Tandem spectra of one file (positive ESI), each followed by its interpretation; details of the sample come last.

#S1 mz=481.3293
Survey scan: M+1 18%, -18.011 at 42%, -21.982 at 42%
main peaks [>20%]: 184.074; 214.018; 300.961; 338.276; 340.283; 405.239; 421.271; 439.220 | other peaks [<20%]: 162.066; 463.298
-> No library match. No confident formula. RT 9.0 min. CE 40.

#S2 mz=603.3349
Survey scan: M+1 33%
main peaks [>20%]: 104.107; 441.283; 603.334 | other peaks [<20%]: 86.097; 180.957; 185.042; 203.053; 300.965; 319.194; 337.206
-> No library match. No confident formula. Mass differences fit C6H10O5 to 441.283. Fragments with one fitting formula: 104.107 C5H14NO+, 86.097 C5H12N+. Possible markers: 104.107 (choline), 86.097 (leucine or isoleucine immonium). RT 9.0 min. CE 40.

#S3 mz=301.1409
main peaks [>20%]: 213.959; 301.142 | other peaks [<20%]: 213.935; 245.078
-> Tentative composition C16H22NaO4+. The spectrum may be mixed. RT 9.0 min. CE 40.

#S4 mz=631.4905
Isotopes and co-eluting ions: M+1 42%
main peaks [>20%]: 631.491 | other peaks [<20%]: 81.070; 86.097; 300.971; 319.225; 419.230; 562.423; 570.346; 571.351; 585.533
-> Tentative composition C37H68NaO6+. A better scan would help confirm this. RT 9.0 min. CE 40.

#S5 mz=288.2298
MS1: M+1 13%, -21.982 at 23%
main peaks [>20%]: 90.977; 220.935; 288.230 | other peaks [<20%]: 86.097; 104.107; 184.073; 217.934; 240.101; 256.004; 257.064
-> The ion is C17H31NNaO+. This ion alone may not settle the call. Some main peaks are unassigned, so the spectrum may be mixed. RT 9.0 min. CE 40.

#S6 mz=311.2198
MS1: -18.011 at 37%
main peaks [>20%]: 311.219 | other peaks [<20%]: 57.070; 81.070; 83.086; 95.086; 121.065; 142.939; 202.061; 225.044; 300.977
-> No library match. No confident formula. Fragments with one fitting formula: 95.086 C7H11+, 83.086 C6H11+, 81.070 C6H9+, 57.070 C4H9+. RT 9.0 min. CE 40.

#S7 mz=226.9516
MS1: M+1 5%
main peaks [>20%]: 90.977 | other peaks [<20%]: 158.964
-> Likely salt cluster ion: C3HO4F3Na3+. A better scan would help confirm this. (p = 0.95). RT 9.0 min. CE 40.

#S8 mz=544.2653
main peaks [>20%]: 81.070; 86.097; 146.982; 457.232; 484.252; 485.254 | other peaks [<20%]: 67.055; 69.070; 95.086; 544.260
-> A weak lead: LPS 18:2, C24H44NO9P, [M+Na]+. (p = 0.67) The spectrum may be mixed. RT 9.0 min. CE 40.
Annotated peaks: 67.055: C5H7+; 69.070: C5H9+; 81.070: C6H9+; 86.097: C5H12N+; 95.086: C7H11+; 146.982: C2H5NaO4P+

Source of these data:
Source: Triticum aestivum
Instrument: Thermo Q Exactive HF-X Orbitrap
Strain: Zhengmai 7698
Extract: 80% methanol
Method: positive polarity, C18
Material: grain
Sample: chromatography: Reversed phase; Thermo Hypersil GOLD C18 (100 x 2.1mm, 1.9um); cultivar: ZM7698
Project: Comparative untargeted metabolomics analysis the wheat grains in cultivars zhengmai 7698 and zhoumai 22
